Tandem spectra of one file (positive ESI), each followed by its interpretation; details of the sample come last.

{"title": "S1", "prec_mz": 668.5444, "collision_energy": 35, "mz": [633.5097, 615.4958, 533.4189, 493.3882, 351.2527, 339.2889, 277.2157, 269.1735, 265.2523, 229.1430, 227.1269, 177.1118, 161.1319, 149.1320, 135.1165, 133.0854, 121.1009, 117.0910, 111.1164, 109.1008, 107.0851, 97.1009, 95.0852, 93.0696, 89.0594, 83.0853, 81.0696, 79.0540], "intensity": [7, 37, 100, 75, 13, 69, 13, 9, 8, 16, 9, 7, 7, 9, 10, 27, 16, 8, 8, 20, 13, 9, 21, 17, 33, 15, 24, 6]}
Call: Tentative composition C39H74NO7+. This scan alone may not settle the call. Eluted at 276 s.
Peaks:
615.4958 = C39H67O5+ loss of 2 H2O + NH3
493.3882 = C30H53O5+ loss of C9H21NO2
351.2527 = C21H35O4+
339.2889 = C21H39O3+
277.2157 = C18H29O2+
269.1735 = C15H25O4+
265.2523 = C18H33O+
229.1430 = C12H21O4+
227.1269 = C12H19O4+
161.1319 = C12H17+
149.1320 = C11H17+
135.1165 = C10H15+
121.1009 = C9H13+
117.0910 = C6H13O2+
111.1164 = C8H15+
109.1008 = C8H13+
107.0851 = C8H11+
97.1009 = C7H13+
95.0852 = C7H11+
93.0696 = C7H9+
83.0853 = C6H11+
81.0696 = C6H9+
79.0540 = C6H7+

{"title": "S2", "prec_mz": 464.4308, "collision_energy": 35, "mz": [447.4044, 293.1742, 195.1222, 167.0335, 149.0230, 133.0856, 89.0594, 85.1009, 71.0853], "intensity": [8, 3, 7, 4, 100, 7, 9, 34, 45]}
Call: Composition C26H58NO5+; not identified further. This scan alone may not settle the call. The spectrum may be mixed. Eluted at 277 s.

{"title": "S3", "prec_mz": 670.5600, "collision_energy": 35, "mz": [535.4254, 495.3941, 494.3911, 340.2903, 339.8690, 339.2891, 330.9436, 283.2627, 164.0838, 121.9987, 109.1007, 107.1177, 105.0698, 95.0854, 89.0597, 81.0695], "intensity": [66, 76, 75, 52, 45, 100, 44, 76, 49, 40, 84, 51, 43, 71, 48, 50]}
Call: Tentative composition C39H76NO7+. Eluted at 276 s.
Peaks:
339.2891 = C21H39O3+
283.2627 = C18H35O2+
109.1007 = C8H13+
105.0698 = C8H9+
95.0854 = C7H11+
81.0695 = C6H9+

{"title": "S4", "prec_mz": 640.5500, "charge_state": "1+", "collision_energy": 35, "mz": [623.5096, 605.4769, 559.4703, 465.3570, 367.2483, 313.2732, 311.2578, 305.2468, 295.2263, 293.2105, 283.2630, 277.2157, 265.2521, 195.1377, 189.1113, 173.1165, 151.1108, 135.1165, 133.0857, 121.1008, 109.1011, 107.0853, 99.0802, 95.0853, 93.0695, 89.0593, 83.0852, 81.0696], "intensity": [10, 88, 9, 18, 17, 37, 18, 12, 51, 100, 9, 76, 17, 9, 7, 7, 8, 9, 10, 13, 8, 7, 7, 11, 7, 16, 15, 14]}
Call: Tentative composition C38H74NO6+. Eluted at 276 s.
Peaks:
559.4703 = C36H63O4+ loss of C2H11NO2
313.2732 = C19H37O3+
311.2578 = C19H35O3+
305.2468 = C20H33O2+
295.2263 = C18H31O3+
293.2105 = C18H29O3+
283.2630 = C18H35O2+
277.2157 = C18H29O2+
265.2521 = C18H33O+
195.1377 = C12H19O2+
189.1113 = C9H17O4+
173.1165 = C9H17O3+
151.1108 = C10H15O+
135.1165 = C10H15+
121.1008 = C9H13+
109.1011 = C8H13+
107.0853 = C8H11+
99.0802 = C6H11O+
95.0853 = C7H11+
93.0695 = C7H9+
83.0852 = C6H11+
81.0696 = C6H9+

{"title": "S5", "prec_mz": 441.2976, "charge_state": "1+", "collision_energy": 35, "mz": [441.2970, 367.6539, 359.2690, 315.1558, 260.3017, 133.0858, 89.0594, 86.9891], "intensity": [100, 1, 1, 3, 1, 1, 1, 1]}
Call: Tentative composition C26H42NaO4+. Likely class: Benzene and substituted derivatives. This scan alone may not settle the call. Eluted at 278 s.
Candidates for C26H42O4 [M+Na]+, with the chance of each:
Diisononyl phthalate, CC(C)CCCCCCOC(=O)c1ccccc1C(=O)OCCCCCCC(C)C: 0.30
Bis(3,5,5-trimethylhexyl) phthalate, CC(CCOC(=O)c1ccccc1C(=O)OCCC(C)CC(C)(C)C)CC(C)(C)C: 0.03
not listed: 0.67
Peaks:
441.2970 = precursor
315.1558 = C17H24NaO4+ loss of C9H18

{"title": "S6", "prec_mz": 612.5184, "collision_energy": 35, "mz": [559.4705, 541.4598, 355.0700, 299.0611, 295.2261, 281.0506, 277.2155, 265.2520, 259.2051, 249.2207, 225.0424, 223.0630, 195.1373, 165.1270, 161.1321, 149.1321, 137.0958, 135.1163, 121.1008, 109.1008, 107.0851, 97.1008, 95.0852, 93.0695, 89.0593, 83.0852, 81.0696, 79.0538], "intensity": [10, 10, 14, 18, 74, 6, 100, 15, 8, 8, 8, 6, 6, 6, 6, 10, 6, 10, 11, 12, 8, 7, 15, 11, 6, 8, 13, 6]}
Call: C36H70NO6+; most likely C36H66O6 as [M+NH4]+. No structure assigned. Eluted at 276 s.
Peaks:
559.4705 = C36H63O4+ loss of 2 H2O + NH3
541.4598 = C36H61O3+ loss of H9NO3
295.2261 = C18H31O3+
277.2155 = C18H29O2+
265.2520 = C18H33O+
259.2051 = C18H27O+
249.2207 = C17H29O+
195.1373 = C12H19O2+
165.1270 = C11H17O+
161.1321 = C12H17+
149.1321 = C11H17+
137.0958 = C9H13O+
135.1163 = C10H15+
121.1008 = C9H13+
109.1008 = C8H13+
107.0851 = C8H11+
97.1008 = C7H13+
95.0852 = C7H11+
93.0695 = C7H9+
83.0852 = C6H11+
81.0696 = C6H9+
79.0538 = C6H7+

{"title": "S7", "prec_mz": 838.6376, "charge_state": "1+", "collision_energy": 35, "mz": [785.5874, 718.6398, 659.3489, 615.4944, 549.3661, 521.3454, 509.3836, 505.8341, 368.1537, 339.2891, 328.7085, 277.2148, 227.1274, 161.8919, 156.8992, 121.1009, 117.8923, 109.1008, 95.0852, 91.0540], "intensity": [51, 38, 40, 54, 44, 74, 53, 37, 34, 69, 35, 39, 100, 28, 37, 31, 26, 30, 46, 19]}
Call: Fragments with one fitting formula: 121.1009 C9H13+, 109.1008 C8H13+, 95.0852 C7H11+, 91.0540 C7H7+. Often a marker: 91.0540 (benzyl or tropylium); isomers are possible. Eluted at 276 s.

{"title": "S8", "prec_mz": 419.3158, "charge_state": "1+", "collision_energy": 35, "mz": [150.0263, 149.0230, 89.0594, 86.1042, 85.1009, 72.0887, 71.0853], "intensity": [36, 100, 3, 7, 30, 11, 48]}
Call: C26H43O4+; most likely C26H42O4 as [M+H]+. No structure assigned. Likely class: Benzene and substituted derivatives. Eluted at 280 s.
Candidates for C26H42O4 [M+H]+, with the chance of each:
Diisononyl phthalate, CC(C)CCCCCCOC(=O)c1ccccc1C(=O)OCCCCCCC(C)C: 0.30
Bis(3,5,5-trimethylhexyl) phthalate, CC(CCOC(=O)c1ccccc1C(=O)OCCC(C)CC(C)(C)C)CC(C)(C)C: 0.05
bis(2,4-dimethylheptyl) benzene-1,2-dicarboxylate, CCCC(C)CC(C)COC(=O)c1ccccc1C(=O)OCC(C)CC(C)CCC: 0.03
not listed: 0.62
Peaks:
149.0230 = C8H5O3+
85.1009 = C6H13+
71.0853 = C5H11+

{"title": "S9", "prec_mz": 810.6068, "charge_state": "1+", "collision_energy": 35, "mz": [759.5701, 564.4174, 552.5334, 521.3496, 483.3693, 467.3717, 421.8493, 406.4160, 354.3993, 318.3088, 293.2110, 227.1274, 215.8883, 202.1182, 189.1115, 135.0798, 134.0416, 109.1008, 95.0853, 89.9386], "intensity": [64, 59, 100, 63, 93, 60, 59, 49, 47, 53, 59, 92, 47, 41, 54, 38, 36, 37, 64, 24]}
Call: Fragments with one fitting formula: 135.0798 C9H11O+, 109.1008 C8H13+, 95.0853 C7H11+. Eluted at 279 s.

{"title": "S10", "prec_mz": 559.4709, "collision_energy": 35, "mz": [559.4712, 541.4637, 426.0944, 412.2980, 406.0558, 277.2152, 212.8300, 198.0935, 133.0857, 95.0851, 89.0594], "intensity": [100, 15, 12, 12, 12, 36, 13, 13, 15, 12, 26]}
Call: Tentative composition C36H63O4+. Eluted at 277 s.
Candidates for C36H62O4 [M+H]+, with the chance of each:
CCC=CCC=CCC=CCC=CCCCCC(=O)OC(CCCCCCCCC)CCCCCCCC(=O)O: 0.09
CCC=CCC=CCC=CCC=CCCCCC(=O)OC(CCCCCC)CCCCCCCCCCC(=O)O: 0.04
CCC=CCC=CCC=CCC=CCCCCC(=O)OC(CCCCCCCCCCCCCCC)CC(=O)O: 0.03
CCC=CCC=CCC=CCC=CCCCCC(=O)OC(CCCCCCCCCCC)CCCCCC(=O)O: 0.03
CCC=CCC=CCC=CCC=CCCCCC(=O)OC(CCCCCCC)CCCCCCCCCC(=O)O: 0.03
not listed: 0.78
Peaks:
559.4712 = precursor
277.2152 = C18H29O2+
95.0851 = C7H11+

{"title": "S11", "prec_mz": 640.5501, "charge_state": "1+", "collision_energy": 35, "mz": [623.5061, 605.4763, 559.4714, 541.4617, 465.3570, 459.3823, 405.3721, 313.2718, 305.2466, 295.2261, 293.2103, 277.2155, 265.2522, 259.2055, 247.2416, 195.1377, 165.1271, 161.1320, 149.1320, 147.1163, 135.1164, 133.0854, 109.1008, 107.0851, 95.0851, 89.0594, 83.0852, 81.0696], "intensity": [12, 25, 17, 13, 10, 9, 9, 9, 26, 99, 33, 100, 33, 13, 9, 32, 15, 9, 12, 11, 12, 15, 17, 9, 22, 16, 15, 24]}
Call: Tentative composition C38H74NO6+. Eluted at 279 s.
Peaks:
559.4714 = C36H63O4+ loss of C2H11NO2
541.4617 = C36H61O3+ loss of C2H13NO3
405.3721 = C27H49O2+
313.2718 = C19H37O3+
305.2466 = C20H33O2+
295.2261 = C18H31O3+
293.2103 = C18H29O3+
277.2155 = C18H29O2+
265.2522 = C18H33O+
259.2055 = C18H27O+
247.2416 = C18H31+
195.1377 = C12H19O2+
165.1271 = C11H17O+
161.1320 = C12H17+
149.1320 = C11H17+
147.1163 = C11H15+
135.1164 = C10H15+
109.1008 = C8H13+
107.0851 = C8H11+
95.0851 = C7H11+
83.0852 = C6H11+
81.0696 = C6H9+

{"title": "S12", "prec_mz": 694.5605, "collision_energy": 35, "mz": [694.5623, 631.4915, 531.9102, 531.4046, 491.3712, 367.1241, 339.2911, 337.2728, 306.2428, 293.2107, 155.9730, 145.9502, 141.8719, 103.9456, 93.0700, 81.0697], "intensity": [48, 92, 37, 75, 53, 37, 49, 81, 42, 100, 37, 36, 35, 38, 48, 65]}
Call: Tentative composition C41H76NO7+. Another ion of the same compound would help confirm this. Eluted at 278 s.
Peaks:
694.5623 = precursor
631.4915 = C39H67O6+ loss of C2H9NO
491.3712 = C30H51O5+
339.2911 = C24H37N+•
337.2728 = C21H37O3+
306.2428 = C19H32NO2+
293.2107 = C18H29O3+
93.0700 = C7H9+
81.0697 = C6H9+

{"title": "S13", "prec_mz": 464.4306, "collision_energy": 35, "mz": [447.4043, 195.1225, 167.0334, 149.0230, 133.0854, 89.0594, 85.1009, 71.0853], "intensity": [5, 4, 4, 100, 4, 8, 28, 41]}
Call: Composition C26H58NO5+; not identified further. This scan alone may not settle the call. The spectrum may be mixed. Eluted at 280 s.

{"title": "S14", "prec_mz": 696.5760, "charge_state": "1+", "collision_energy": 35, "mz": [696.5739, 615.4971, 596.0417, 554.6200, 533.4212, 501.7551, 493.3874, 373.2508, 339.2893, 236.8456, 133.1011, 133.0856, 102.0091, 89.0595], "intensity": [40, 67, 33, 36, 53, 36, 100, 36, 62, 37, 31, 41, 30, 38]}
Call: Tentative composition C41H78NO7+. This scan alone may not settle the call. Eluted at 280 s.
Peaks:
696.5739 = precursor
615.4971 = C39H67O5+ loss of C2H11NO2
493.3874 = C30H53O5+
373.2508 = C27H33O+
339.2893 = C21H39O3+
133.1011 = C10H13+

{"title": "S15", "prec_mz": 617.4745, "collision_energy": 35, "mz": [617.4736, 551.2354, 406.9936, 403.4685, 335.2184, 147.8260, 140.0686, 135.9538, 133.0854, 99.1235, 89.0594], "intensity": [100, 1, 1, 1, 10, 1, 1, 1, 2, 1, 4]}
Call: C36H66NaO6+; most likely C36H66O6 as [M+Na]+. No structure assigned. Another ion of the same compound would help confirm this. Eluted at 277 s.
Peaks:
617.4736 = precursor
335.2184 = C18H32NaO4+

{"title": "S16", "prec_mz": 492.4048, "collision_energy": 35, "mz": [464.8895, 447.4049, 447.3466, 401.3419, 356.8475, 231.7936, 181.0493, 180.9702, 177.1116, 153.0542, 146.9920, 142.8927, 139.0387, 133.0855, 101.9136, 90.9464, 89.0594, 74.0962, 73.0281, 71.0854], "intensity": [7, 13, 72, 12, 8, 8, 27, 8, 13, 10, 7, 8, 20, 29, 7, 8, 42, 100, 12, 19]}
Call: Mass differences fit C2H7N to 447.3466. Fragments with one fitting formula: 153.0542 C8H9O3+, 139.0387 C7H7O3+, 133.0855 C6H13O3+, 89.0594 C4H9O2+, 74.0962 C4H12N+, 73.0281 C3H5O2+, 71.0854 C5H11+. Often a marker: 133.0855 (polyethylene glycol unit), 89.0594 (polyethylene glycol unit); isomers are possible. The spectrum may be mixed. Eluted at 277 s.

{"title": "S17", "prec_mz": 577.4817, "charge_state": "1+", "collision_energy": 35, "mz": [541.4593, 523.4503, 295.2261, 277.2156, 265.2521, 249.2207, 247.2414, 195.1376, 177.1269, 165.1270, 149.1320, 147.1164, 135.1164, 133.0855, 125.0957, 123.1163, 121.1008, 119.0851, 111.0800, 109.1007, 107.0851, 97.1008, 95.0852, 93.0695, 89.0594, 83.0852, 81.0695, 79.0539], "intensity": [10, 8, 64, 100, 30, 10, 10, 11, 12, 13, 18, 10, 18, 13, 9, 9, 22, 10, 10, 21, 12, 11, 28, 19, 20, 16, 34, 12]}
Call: Composition C36H65O5+; not identified further. This scan alone may not settle the call. Eluted at 279 s.
Peaks:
541.4593 = C36H61O3+ loss of 2 H2O
523.4503 = C36H59O2+ loss of 3 H2O
295.2261 = C18H31O3+
277.2156 = C18H29O2+
265.2521 = C18H33O+
249.2207 = C17H29O+
247.2414 = C18H31+
195.1376 = C12H19O2+
177.1269 = C12H17O+
165.1270 = C11H17O+
149.1320 = C11H17+
147.1164 = C11H15+
135.1164 = C10H15+
125.0957 = C8H13O+
123.1163 = C9H15+
121.1008 = C9H13+
119.0851 = C9H11+
111.0800 = C7H11O+
109.1007 = C8H13+
107.0851 = C8H11+
97.1008 = C7H13+
95.0852 = C7H11+
93.0695 = C7H9+
83.0852 = C6H11+
81.0695 = C6H9+
79.0539 = C6H7+

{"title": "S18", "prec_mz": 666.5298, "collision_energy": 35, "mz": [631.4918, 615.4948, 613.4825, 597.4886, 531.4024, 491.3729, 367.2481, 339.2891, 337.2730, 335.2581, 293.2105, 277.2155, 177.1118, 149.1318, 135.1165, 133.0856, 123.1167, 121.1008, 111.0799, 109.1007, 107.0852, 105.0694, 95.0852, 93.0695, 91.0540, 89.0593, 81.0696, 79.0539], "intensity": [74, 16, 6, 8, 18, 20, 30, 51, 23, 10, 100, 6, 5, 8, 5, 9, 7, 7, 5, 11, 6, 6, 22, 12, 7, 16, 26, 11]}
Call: C39H72NO7+; most likely C39H68O7 as [M+NH4]+. No structure assigned. Eluted at 278 s.
Peaks:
631.4918 = C39H67O6+ loss of H2O + NH3
613.4825 = C39H65O5+ loss of 2 H2O + NH3
491.3729 = C30H51O5+ loss of C9H21NO2
367.2481 = C21H35O5+
339.2891 = C21H39O3+
337.2730 = C21H37O3+
335.2581 = C21H35O3+
293.2105 = C18H29O3+
277.2155 = C18H29O2+
149.1318 = C11H17+
135.1165 = C10H15+
123.1167 = C9H15+
121.1008 = C9H13+
111.0799 = C7H11O+
109.1007 = C8H13+
107.0852 = C8H11+
105.0694 = C8H9+
95.0852 = C7H11+
93.0695 = C7H9+
91.0540 = C7H7+
81.0696 = C6H9+
79.0539 = C6H7+

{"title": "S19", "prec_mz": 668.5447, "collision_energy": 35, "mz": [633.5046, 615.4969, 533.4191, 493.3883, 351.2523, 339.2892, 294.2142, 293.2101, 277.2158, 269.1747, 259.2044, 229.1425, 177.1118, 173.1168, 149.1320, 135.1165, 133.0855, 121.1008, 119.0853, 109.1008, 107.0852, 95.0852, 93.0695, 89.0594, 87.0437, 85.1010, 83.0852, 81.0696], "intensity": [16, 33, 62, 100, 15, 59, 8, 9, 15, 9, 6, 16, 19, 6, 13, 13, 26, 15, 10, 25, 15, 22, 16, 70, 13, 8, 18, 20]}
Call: Tentative composition C39H74NO7+. The spectrum may be mixed. Eluted at 280 s.
Peaks:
633.5046 = C39H69O6+ loss of H2O + NH3
615.4969 = C39H67O5+ loss of 2 H2O + NH3
493.3883 = C30H53O5+ loss of C9H21NO2
351.2523 = C21H35O4+
339.2892 = C21H39O3+
293.2101 = C18H29O3+
277.2158 = C18H29O2+
269.1747 = C15H25O4+
259.2044 = C18H27O+
229.1425 = C12H21O4+
173.1168 = C9H17O3+
149.1320 = C11H17+
135.1165 = C10H15+
121.1008 = C9H13+
119.0853 = C9H11+
109.1008 = C8H13+
107.0852 = C8H11+
95.0852 = C7H11+
93.0695 = C7H9+
87.0437 = C4H7O2+
85.1010 = C6H13+
83.0852 = C6H11+
81.0696 = C6H9+

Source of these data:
Instrument: Obitrap ID-X Tribrid
Run type: pooled QC
Method: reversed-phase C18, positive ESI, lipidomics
This injection: material: Bone
Data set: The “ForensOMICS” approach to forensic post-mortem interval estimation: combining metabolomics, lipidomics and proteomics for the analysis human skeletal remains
